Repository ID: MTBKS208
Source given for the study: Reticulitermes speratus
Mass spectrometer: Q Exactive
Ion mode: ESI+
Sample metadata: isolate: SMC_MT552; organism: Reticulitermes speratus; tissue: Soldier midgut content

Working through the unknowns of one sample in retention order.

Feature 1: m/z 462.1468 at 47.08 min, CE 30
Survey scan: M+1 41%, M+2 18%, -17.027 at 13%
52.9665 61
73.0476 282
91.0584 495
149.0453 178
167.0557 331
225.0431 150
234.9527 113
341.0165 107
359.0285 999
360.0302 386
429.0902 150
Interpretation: Likely siloxane background ion. Confidence 0.95.

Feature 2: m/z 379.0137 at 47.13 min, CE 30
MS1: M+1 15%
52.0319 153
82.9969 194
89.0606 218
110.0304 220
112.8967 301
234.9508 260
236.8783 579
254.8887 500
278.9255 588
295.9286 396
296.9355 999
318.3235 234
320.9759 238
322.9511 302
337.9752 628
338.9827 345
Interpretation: Likely inorganic or metal-containing ion. Confidence 0.80.

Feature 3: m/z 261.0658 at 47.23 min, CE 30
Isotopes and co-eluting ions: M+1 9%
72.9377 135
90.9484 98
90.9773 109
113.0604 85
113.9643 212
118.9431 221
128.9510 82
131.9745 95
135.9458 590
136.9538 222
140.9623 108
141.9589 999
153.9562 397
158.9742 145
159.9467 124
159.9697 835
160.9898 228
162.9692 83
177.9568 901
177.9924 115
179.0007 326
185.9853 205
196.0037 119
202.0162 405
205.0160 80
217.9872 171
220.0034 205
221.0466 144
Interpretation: Probably not a sample metabolite as such: iron adduct ion, FeC9H19NO4+. Confidence 0.83.

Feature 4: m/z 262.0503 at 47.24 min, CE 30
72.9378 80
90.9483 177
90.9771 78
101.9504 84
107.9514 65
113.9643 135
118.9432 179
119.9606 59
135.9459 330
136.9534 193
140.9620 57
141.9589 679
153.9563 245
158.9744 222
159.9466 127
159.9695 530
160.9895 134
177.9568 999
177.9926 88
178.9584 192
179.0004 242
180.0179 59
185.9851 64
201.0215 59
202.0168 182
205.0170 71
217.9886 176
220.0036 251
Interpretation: Likely inorganic or metal-containing ion. Confidence 0.80.

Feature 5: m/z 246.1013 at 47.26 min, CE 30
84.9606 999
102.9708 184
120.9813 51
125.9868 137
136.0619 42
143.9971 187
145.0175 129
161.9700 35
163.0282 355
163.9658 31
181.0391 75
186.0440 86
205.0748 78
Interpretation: Probably not a sample metabolite as such: calcium adduct ion, CaC9H20NO4+. Confidence 0.85.

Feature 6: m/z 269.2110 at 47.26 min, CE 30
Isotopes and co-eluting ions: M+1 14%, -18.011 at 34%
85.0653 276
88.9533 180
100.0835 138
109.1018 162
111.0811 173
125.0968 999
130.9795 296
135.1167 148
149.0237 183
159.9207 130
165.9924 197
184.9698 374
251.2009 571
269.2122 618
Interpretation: Tentatively 2,2,4-Trimethyl-1,3-pentadienol diisobutyrate, CC(C)C(=O)OCC(C)(C)C(OC(=O)C(C)C)C(C)C (C16H30O4, [M+H-H2O]+). This ion alone may not settle the call. Confidence 0.54.
Fragment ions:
- 85.0653 C5H9O+
- 109.1018 C8H13+
- 111.0811 C7H11O+
- 125.0968 C8H13O+
- 135.1167 C10H15+
- 251.2009 C16H27O2+ (H2O lost)
- 269.2122 precursor

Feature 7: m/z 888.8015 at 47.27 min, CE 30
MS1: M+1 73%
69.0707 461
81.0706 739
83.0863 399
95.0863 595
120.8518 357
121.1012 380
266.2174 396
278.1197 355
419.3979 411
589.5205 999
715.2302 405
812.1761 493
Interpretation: Tentative composition C56H106NO6+.
Fragment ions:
- 69.0707 C5H9+
- 81.0706 C6H9+
- 83.0863 C6H11+
- 95.0863 C7H11+
- 121.1012 C9H13+
- 589.5205 C38H69O4+

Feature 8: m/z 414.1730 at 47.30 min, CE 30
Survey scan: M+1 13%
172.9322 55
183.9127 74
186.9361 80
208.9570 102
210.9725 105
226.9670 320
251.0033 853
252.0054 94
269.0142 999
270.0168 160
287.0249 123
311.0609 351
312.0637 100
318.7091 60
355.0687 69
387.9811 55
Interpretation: Probably not a sample metabolite as such: iron adduct ion, FeC16H38O6S+. Confidence 0.77.

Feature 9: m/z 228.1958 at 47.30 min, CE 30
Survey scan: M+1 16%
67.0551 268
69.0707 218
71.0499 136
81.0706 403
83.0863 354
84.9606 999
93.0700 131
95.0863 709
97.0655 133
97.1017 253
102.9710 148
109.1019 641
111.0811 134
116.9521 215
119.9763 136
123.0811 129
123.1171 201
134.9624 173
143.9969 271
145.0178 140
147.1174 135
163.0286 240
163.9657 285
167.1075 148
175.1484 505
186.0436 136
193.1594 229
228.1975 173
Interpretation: Ion formula C13H26NO2+; adduct and structure open. Confidence 1.00.
Fragment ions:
- 67.0551 C5H7+
- 69.0707 C5H9+
- 71.0499 C4H7O+
- 81.0706 C6H9+
- 83.0863 C6H11+
- 93.0700 C7H9+
- 95.0863 C7H11+
- 97.0655 C6H9O+
- 97.1017 C7H13+
- 109.1019 C8H13+
- 111.0811 C7H11O+
- 123.0811 C8H11O+
- 123.1171 C9H15+
- 147.1174 C11H15+ (C2H11NO2 lost)
- 175.1484 C13H19+ (2 H2O + NH3 lost)
- 193.1594 C13H21O+ (H2O + NH3 lost)
- 228.1975 precursor

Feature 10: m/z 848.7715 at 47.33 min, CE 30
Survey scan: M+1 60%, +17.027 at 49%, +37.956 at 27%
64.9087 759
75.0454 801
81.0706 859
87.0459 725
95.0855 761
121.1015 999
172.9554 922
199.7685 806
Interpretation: Ion formula C53H102NO6+; adduct and structure open. This scan alone may not settle the call.

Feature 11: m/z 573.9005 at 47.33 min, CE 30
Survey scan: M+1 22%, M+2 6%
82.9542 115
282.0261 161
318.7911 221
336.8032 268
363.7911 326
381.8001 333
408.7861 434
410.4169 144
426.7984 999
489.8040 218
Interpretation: Likely inorganic or metal-containing ion. Confidence 0.80.

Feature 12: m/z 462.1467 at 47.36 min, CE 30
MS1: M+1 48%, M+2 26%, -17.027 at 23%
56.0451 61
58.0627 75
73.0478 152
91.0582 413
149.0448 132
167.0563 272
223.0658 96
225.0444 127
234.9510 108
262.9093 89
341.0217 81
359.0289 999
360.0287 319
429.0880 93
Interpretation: Likely siloxane background ion. Confidence 0.95.

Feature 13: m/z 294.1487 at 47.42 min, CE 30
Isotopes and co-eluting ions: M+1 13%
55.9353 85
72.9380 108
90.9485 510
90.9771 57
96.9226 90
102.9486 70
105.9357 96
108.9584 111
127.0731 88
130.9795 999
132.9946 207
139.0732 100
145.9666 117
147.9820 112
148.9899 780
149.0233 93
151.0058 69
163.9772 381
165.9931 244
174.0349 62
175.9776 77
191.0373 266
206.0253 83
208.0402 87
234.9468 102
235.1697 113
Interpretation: Probably not a sample metabolite as such: iron adduct ion, FeC12H30O4+. Confidence 0.83.

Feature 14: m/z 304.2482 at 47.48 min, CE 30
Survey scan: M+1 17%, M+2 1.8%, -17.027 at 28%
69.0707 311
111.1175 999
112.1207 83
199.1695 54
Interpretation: Likely 2,2,4-Trimethyl-1,3-pentadienol diisobutyrate, CC(C)C(=O)OCC(C)(C)C(OC(=O)C(C)C)C(C)C (C16H30O4, [M+NH4]+). Confidence 0.87.
Candidates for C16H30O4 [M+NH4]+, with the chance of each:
- 2,2,4-Trimethyl-1,3-pentadienol diisobutyrate, CC(C)C(=O)OCC(C)(C)C(OC(=O)C(C)C)C(C)C, p=87%
- (3-butanoyloxy-2,2,4-trimethylpentyl) butanoate, CCCC(=O)OCC(C)(C)C(OC(=O)CCC)C(C)C, p=4%
- something else, p=9%
Fragment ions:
- 69.0707 C5H9+
- 111.1175 C8H15+
- 199.1695 C12H23O2+

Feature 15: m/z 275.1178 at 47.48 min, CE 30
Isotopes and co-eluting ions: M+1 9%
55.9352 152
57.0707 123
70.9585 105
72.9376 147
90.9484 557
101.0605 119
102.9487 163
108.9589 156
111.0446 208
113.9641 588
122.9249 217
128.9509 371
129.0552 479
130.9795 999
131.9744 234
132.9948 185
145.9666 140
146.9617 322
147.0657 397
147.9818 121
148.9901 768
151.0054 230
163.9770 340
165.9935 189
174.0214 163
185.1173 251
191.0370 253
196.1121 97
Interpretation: Probably not a sample metabolite as such: iron adduct ion, FeC11H25NO3+. Confidence 0.91.

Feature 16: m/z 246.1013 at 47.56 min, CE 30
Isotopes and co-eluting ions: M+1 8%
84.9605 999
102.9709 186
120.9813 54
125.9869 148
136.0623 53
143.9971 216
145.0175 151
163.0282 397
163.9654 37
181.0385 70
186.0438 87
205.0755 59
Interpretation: Probably not a sample metabolite as such: calcium adduct ion, CaC9H20NO4+. Confidence 0.85.

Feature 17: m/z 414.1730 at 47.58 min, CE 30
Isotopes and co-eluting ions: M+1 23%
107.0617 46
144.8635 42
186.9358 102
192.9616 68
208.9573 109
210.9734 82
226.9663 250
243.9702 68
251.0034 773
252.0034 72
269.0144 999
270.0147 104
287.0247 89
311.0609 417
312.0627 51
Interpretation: Probably not a sample metabolite as such: iron adduct ion, FeC16H38O6S+. Confidence 0.77.

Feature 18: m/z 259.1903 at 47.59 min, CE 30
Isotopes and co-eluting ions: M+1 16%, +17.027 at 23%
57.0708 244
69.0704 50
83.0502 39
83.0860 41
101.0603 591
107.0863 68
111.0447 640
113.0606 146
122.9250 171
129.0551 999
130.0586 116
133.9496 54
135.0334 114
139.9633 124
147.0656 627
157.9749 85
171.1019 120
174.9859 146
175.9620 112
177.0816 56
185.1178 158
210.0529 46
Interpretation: Tentatively dibutyladipate, CCCCOC(=O)CCCCC(=O)OCCCC (C14H26O4, [M+H]+). Class: Fatty Acyls. Confidence 0.54.
Candidates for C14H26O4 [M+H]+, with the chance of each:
- dibutyladipate, CCCCOC(=O)CCCCC(=O)OCCCC, p=54%
- Diisobutyl adipate, CC(C)COC(=O)CCCCC(=O)OCC(C)C, p=19%
- something else, p=27%
Fragment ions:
- 57.0708 C4H9+
- 69.0704 C5H9+
- 83.0860 C6H11+
- 101.0603 C5H9O2+
- 107.0863 C8H11+
- 111.0447 C6H7O2+
- 113.0606 C6H9O2+
- 129.0551 C6H9O3+
- 147.0656 C6H11O4+
- 171.1019 C9H15O3+ (C5H12O lost)
- 185.1178 C10H17O3+ (C4H10O lost)

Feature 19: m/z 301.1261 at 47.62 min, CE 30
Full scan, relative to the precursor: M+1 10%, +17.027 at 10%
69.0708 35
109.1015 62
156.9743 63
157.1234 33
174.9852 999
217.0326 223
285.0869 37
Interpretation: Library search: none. Tentative formulas, best first: C12H22NaO7+ (score 0.22, explains 68%); C18H21O2S+ (score 0.14, explains 68%).
